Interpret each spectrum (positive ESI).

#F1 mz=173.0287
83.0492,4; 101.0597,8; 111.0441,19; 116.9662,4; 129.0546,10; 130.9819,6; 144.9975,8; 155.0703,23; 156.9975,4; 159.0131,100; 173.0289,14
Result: No formula scored well. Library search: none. Elutes at 12.6 min.

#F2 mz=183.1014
89.0598,27 C4H9O2+ (C6H6O lost); 93.0700,32 C7H9+ (C3H6O3 lost); 95.0492,19 C6H7O+ (C4H8O2 lost); 95.0856,19 C7H11+ (C3H4O3 lost); 98.9842,52; 105.0335,12 C7H5O+ (C3H10O2 lost); 121.0648,100 C8H9O+ (C2H6O2 lost); 123.0805,28 C8H11O+ (C2H4O2 lost); 127.0155,42; 137.0961,22 C9H13O+ (CH2O2 lost); 155.0467,18; 165.0911,33 C10H13O2+ (H2O lost); 169.0859,14 C9H13O3+ (CH2 lost); 183.1017,63 C10H15O3+ (precursor)
Result: C10H15O3+; most likely C10H14O3 as [M+H]+. No structure assigned. (p = 0.79). Elutes at 12.6 min.

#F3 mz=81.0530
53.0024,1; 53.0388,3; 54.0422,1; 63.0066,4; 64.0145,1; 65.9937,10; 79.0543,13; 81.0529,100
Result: Tentative composition C5H6N+. What was isolated is the M+1 isotope of that ion. Elutes at 12.6 min.

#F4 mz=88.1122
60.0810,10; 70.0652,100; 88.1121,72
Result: Composition C5H14N+; not identified further. This scan alone may not settle the call. Elutes at 12.6 min.

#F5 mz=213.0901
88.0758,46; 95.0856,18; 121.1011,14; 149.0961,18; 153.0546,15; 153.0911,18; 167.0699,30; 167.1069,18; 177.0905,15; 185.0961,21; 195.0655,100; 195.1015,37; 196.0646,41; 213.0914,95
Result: Neutral losses: NH3 to 196.0646, CO to 185.0961. Small ions: 149.0961 C10H13O+, 121.1011 C9H13+, 95.0856 C7H11+, 88.0758 C4H10NO+. No formula scored well. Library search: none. Elutes at 12.7 min.

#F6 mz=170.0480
70.0652,5 C4H8N+ (H4O4S lost); 108.0115,8 C2H6NO2S+ (C2H6O2 lost); 134.0271,3 C4H8NO2S+ (2 H2O lost); 152.0377,62 C4H10NO3S+ (H2O lost); 170.0483,100 C4H12NO4S+ (precursor)
Result: [M+H]+ of C4H11NO4S; best candidate, uncertain: 2-(2-hydroxyethylamino)ethanesulfonic acid, O=S(=O)(O)CCNCCO. Likely class: Organic sulfonic acids and derivatives. (p = 0.58). Elutes at 12.7 min.
Candidates for C4H11NO4S [M+H]+, with the chance of each: 2-(2-hydroxyethylamino)ethanesulfonic acid, O=S(=O)(O)CCNCCO (58%); not listed (42%)

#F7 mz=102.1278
56.0497,1; 57.0701,2 C4H9+ (C2H7N lost); 58.0653,7 C3H8N+ (C3H8 lost); 60.0445,1; 72.0808,2 C4H10N+ (C2H6 lost); 74.0601,5; 74.0964,12 C4H12N+ (C2H4 lost); 85.0285,1; 85.0649,1; 102.1278,100 C6H16N+ (precursor)
Result: Likely Triethylamine, CCN(CC)CC (C6H15N, [M+H]+). (p = 0.75). Elutes at 12.7 min.
Candidates for C6H15N [M+H]+, with the chance of each: Triethylamine, CCN(CC)CC (75%); not listed (25%)

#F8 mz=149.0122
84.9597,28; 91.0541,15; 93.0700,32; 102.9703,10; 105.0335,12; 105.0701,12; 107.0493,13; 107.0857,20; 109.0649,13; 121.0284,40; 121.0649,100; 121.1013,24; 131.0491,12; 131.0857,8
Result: Neutral losses: C2H6O to 102.9703. No formula scored well. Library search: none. Elutes at 12.7 min.

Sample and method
Acquired on: Q Exactive HF
Setting: river, Luxembourg monitoring
Material: river surface water
Extract: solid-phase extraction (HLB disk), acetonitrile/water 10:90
Method: LC-HRMS Q Exactive HF, positive mode
Data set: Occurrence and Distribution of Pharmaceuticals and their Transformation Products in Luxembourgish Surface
